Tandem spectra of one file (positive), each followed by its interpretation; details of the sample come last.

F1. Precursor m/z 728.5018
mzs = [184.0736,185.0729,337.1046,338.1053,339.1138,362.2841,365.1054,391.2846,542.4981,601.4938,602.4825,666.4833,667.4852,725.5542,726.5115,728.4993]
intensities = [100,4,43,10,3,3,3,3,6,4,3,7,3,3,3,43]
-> Tentative formulas, best first: C43H71NO6P+, score 0.33. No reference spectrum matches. RT = 586 s

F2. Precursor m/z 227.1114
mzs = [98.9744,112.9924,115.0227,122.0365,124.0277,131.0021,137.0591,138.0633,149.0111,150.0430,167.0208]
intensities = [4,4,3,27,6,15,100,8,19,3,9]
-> Tentative formulas, best first: C8H19O7+, score 0.18. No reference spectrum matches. RT = 396 s

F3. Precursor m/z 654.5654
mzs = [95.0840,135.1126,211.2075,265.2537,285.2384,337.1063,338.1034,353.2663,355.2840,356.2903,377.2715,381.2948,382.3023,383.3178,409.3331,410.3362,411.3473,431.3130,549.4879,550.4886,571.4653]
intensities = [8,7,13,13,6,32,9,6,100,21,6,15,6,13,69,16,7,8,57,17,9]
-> Ion C39H76NO6+, likely [M+NH4]+ of C39H72O6; structure open. RT = 655 s

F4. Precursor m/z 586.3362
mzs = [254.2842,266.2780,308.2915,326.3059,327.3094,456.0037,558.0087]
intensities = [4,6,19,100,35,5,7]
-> A weak lead: PI-Cer 20:0;O2, C26H52NO11P, [M+H]+. Confidence 0.92. RT = 387 s.
Assigned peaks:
  254.2842 = C17H36N+
  326.3059 = C20H40NO2+

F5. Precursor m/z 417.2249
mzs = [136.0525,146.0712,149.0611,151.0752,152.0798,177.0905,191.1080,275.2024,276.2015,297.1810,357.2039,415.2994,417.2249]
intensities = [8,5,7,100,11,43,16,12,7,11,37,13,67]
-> [M+Na]+ of C22H34O6; probably CCCCCC(CC(CCc1ccc(OC)c(OC)c1)OC(C)=O)OC(C)=O or a near isomer. Confidence 0.72. RT = 450 s.
Assigned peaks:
  151.0752 = C9H11O2+
  177.0905 = C11H13O2+
  297.1810 = C18H26NaO2+
  357.2039 = C20H30NaO4+ (loss of C2H4O2)
  417.2249 = precursor
Chance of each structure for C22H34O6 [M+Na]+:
  CCCCCC(CC(CCc1ccc(OC)c(OC)c1)OC(C)=O)OC(C)=O, p=0.72
  none of these, p=0.28

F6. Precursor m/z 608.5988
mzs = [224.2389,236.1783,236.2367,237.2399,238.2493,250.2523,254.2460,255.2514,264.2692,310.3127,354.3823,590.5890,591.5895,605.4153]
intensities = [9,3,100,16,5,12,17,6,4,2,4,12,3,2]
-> Ion formula probably C39H78NO3+. The call may need more than this one scan. Confidence 0.74. RT = 657 s.
Assigned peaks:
  236.2367 = C16H30N+
  250.2523 = C17H32N+
  254.2460 = C16H32NO+

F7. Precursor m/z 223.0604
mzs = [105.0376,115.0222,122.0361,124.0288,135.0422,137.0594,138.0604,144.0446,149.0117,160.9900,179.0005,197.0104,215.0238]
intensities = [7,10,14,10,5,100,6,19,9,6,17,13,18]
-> Ion formula probably C11H11O5+. Confidence 0.81. RT = 394 s.
Assigned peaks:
  122.0361 = C7H6O2+•
  137.0594 = C8H9O2+ (loss of C3H2O3)

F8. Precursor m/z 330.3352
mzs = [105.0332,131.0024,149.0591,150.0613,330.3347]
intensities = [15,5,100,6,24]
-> Composition C20H44NO2+; not identified further. RT = 430 s

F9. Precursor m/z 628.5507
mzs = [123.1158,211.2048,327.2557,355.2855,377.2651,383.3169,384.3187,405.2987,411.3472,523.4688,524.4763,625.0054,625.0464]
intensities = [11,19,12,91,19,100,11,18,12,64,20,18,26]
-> Composition C37H74NO6+; not identified further. Another ion of the same compound would help confirm this. RT = 650 s

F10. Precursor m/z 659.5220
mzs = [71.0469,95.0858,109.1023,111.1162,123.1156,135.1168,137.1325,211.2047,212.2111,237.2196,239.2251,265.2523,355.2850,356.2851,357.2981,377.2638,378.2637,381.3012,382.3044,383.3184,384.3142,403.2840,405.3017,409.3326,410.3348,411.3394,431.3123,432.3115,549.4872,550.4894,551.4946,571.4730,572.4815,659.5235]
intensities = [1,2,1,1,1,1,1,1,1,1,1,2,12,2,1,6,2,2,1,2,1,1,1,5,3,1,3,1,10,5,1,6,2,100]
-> Ion formula probably C39H72NaO6+. RT = 654 s.
Assigned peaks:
  95.0858 = C7H11+
  111.1162 = C8H15+
  123.1156 = C9H15+
  135.1168 = C10H15+
  137.1325 = C10H17+
  211.2047 = C14H27O+
  237.2196 = C16H29O+
  265.2523 = C18H33O+
  355.2850 = C21H39O4+
  357.2981 = C21H41O4+
  377.2638 = C21H38NaO4+
  431.3123 = C25H44NaO4+
  549.4872 = C35H65O4+
  571.4730 = C37H63O4+ (loss of C2H9NaO2)
  659.5235 = precursor

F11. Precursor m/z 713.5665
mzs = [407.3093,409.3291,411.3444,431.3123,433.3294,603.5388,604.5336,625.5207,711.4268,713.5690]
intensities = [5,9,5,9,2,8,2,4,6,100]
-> Ion formula probably C43H78NaO6+. RT = 768 s.
Assigned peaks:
  625.5207 = C41H69O4+ (loss of C2H9NaO2)
  713.5690 = precursor

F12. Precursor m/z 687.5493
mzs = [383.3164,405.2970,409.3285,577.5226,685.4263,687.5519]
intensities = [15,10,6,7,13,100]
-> Ion C41H76NaO6+, likely [M+Na]+ of C41H76O6; structure open. Class: Glycerolipids. Confidence 0.90. RT = 770 s.
Assigned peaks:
  383.3164 = C23H43O4+
  687.5519 = precursor

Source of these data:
Source given for the study: food fermentation metagenome
Mass spectrometer: maXis
Preparation in this study: Ethanol extraction of fermented liquids; C18 reversed-phase UHPLC, Bruker maXis Impact, positive polarity LC-MS/MS.
Study design: Untargeted LC-MS/MS metabolomics of commercial and homemade fermented beverages and related liquid foods (beer, wine, kombucha, spirits, kefir and others) from the Global FoodOmics project. Samples differ by product type and there is no experimental intervention.
Material: beverage_nondairy_fermented_tea_flavored
Method: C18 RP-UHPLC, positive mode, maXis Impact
Setting: beverage
Food ontology: kombucha
Extract: ethanol
Title: GFOP - Food - Plate3 fermentedLQ
